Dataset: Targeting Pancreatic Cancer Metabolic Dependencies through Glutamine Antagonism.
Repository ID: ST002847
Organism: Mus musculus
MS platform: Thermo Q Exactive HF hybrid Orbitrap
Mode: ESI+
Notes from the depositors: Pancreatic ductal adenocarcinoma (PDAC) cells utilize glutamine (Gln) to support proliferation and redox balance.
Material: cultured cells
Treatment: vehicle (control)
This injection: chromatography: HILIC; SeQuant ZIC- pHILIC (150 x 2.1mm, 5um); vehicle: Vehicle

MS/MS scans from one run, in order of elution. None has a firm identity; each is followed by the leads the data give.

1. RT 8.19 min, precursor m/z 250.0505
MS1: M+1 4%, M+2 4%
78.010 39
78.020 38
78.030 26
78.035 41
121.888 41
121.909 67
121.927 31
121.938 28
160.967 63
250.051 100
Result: Likely inorganic or metal-containing ion. This scan alone may not settle the call. (p = 0.78)

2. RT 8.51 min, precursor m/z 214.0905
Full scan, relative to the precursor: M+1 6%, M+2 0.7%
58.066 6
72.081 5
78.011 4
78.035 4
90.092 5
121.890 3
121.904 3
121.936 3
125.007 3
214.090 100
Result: No confident formula. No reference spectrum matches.

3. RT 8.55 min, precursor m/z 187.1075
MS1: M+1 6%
70.066 100 C4H8N+
78.012 9
78.034 13 C5H4N+
78.043 8
121.889 13
121.902 8
121.913 9
121.920 8
121.932 15
187.108 21 C8H15N2O3+ (precursor)
Result: C8H15N2O3+; most likely C8H14N2O3 as [M+H]+. No structure assigned. (p = 0.74)

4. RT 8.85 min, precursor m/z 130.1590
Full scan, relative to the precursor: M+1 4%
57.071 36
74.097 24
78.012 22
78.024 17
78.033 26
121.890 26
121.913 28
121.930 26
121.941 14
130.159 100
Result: Ion formula probably C8H20N+. Much of the strong signal is not assigned to this ion.

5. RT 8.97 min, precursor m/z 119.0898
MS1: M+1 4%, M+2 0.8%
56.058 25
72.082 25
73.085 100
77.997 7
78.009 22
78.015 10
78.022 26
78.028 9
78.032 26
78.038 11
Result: Losses from the precursor: CH2O2 to 73.085. No confident formula. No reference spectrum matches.

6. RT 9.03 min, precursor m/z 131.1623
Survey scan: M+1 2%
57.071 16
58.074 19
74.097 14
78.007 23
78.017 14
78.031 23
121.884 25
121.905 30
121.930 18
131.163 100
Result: No confident formula. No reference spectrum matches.

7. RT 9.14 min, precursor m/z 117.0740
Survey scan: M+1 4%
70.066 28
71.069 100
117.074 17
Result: Losses from the precursor: CH2O2 to 71.069. No confident formula. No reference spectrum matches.

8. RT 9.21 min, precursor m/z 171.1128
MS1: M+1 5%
78.009 13
78.018 7
78.024 6
78.034 10 C5H4N+
121.885 15
121.901 7
121.912 13
121.933 11
125.108 77 C7H13N2+
171.113 100 C8H15N2O2+ (precursor)
Result: C8H15N2O2+; most likely C8H14N2O2 as [M+H]+. No structure assigned. Likely class: Carboxylic acids and derivatives. (p = 0.80)

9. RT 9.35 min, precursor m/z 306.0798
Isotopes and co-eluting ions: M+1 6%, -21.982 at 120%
78.008 8
78.020 7 CH4NO3+
78.029 6
78.044 3
121.880 7
121.904 10
121.922 5
121.934 6
174.039 100
306.081 49 C10H13N5NaO5+ (precursor)
Result: C10H13N5NaO5+; most likely C10H13N5O5 as [M+Na]+. No structure assigned. Likely class: Purine nucleosides. This ion alone may not settle the call. (p = 0.86)

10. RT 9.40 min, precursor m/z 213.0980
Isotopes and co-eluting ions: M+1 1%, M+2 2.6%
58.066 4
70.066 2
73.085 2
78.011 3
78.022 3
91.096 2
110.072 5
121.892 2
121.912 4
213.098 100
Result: Ion formula C7H18NO4S+; adduct and structure open. The selected precursor is its M+1 isotope peak.

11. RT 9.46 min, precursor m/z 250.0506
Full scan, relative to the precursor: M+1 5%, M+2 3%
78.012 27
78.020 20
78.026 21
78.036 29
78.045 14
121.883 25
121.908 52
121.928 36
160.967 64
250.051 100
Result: Ion formula C7H17KNO4S+; adduct and structure open. This ion alone may not settle the call.

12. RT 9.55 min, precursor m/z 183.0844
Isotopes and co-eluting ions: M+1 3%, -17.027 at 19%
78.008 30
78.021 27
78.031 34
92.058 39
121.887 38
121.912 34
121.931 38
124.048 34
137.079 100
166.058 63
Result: Ion formula C9H12NO3+; adduct and structure open. The selected precursor is its M+1 isotope peak.

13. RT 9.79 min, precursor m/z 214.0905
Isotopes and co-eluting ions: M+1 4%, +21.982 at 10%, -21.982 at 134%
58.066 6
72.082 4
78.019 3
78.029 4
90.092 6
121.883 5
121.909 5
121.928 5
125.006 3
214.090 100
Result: No confident formula. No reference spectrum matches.

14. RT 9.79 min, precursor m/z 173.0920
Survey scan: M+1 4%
70.066 100 C4H8N+
78.007 12
78.026 8
78.032 8
78.042 7
121.885 10
121.900 10
121.920 10
121.931 7
173.092 18 C7H13N2O3+ (precursor)
Result: C7H13N2O3+; most likely C7H12N2O3 as [M+H]+. No structure assigned. Likely class: Carboxylic acids and derivatives. This scan alone may not settle the call. (p = 0.71).
Candidates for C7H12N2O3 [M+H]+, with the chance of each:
- H-pro-gly-oh, O=C(O)CNC(=O)C1CCCN1, p=9%
- Glycyl-L-proline, NCC(=O)N1CCCC1C(=O)O, p=3%
- none of these, p=88%

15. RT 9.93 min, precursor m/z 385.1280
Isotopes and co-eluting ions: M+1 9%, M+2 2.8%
78.017 4
88.022 51 C3H6NS+
121.886 5
121.909 5
121.928 6
134.027 69 C4H8NO2S+ (*SCCC(N)C(=O)O)
136.062 100
211.024 5
250.074 19
385.129 30 C14H21N6O5S+ (precursor)
Result: Likely S-adenosylhomocysteine, Nc1ncnc2c1ncn2C1OC(CSCCC(N)C(=O)O)C(O)C1O (C14H20N6O5S, [M+H]+). Likely class: 5'-deoxyribonucleosides. (p = 0.89).
Candidates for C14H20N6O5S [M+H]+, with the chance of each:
- S-adenosylhomocysteine, Nc1ncnc2c1ncn2C1OC(CSCCC(N)C(=O)O)C(O)C1O, p=89%
- none of these, p=11%

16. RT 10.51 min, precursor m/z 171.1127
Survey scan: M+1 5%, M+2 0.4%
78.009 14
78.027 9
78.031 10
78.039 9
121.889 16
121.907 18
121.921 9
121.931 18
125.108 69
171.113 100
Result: C8H15N2O2+; most likely C8H14N2O2 as [M+H]+. No structure assigned.

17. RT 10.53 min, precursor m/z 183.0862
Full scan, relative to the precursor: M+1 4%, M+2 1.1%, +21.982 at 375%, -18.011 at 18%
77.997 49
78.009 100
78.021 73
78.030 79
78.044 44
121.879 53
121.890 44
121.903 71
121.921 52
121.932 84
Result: No confident formula. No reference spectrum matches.

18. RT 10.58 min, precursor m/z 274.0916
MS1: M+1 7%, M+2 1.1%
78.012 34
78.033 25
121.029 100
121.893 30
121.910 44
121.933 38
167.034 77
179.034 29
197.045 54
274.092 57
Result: No confident formula. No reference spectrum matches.

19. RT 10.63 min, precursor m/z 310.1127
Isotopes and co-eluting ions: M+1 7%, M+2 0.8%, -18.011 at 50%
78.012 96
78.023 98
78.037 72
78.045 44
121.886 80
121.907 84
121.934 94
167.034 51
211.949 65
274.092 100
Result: Ion formula probably C11H20NO9+. Much of the strong signal is not assigned to this ion.

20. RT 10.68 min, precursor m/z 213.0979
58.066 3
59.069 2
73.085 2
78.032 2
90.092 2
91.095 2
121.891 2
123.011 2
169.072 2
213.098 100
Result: Ion formula C7H18NO4S+; adduct and structure open. The selected precursor is its M+1 isotope peak.

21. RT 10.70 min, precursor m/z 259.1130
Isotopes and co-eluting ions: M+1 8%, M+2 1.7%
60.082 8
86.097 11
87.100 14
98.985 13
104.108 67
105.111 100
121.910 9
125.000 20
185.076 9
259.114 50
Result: Ion formula C8H21NO6P+; adduct and structure open. The selected precursor is its M+1 isotope peak.

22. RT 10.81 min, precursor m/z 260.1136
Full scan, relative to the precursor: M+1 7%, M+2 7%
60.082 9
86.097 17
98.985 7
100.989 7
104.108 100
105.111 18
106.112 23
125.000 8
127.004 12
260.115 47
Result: Tentative formulas, best first: C12H22NOS2+ 0.13. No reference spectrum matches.

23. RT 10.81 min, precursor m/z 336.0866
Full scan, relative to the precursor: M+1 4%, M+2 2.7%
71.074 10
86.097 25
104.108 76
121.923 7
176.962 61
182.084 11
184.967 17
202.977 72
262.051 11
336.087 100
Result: No confident formula. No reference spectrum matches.

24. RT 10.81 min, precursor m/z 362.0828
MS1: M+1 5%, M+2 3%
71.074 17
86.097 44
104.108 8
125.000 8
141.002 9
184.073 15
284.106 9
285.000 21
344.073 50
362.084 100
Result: No confident formula. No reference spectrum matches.

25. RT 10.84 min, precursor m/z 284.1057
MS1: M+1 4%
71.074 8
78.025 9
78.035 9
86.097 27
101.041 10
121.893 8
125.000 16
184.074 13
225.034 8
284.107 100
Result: Losses from the precursor: C3H9N to 225.034. No confident formula. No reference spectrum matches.

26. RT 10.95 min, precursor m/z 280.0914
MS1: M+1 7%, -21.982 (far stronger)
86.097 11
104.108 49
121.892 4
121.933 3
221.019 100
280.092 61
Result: C8H20NO6P, seen as [M+Na]+; assigned to Glycero-3-phosphocholine, C[N+](C)(C)CCOP(=O)([O-])OCC(O)CO.

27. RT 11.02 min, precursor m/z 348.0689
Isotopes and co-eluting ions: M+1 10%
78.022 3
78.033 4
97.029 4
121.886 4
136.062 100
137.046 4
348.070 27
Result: Likely adenosine 5'-monophosphate, Nc1ncnc2c1ncn2C1OC(COP(=O)(O)O)C(O)C1O (C10H14N5O7P, [M+H]+). Likely class: Purine nucleotides. (p = 0.75).
Candidates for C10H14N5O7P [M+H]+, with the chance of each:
- adenosine 5'-monophosphate, Nc1ncnc2c1ncn2C1OC(COP(=O)(O)O)C(O)C1O, p=75%
- 2'-Adenylic acid, Nc1ncnc2c1ncn2C1OC(CO)C(O)C1OP(=O)(O)O, p=4%
- 3'-AMP, Nc1ncnc2c1ncn2C1OC(CO)C(OP(=O)(O)O)C1O, p=3%
- none of these, p=18%

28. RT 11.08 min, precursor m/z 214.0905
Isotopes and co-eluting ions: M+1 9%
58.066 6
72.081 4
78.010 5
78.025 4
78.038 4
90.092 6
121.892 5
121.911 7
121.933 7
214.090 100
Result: No confident formula. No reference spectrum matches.

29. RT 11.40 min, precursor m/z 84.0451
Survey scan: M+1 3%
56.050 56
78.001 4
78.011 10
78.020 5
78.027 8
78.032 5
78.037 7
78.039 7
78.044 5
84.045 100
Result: Losses from the precursor: CO to 56.050. No confident formula. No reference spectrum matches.

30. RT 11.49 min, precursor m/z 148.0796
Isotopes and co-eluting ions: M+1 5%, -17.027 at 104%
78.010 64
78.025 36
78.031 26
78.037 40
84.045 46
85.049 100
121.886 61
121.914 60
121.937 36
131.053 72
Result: Ion formula C5H11N2O3+; adduct and structure open. The selected precursor is its M+1 isotope peak.
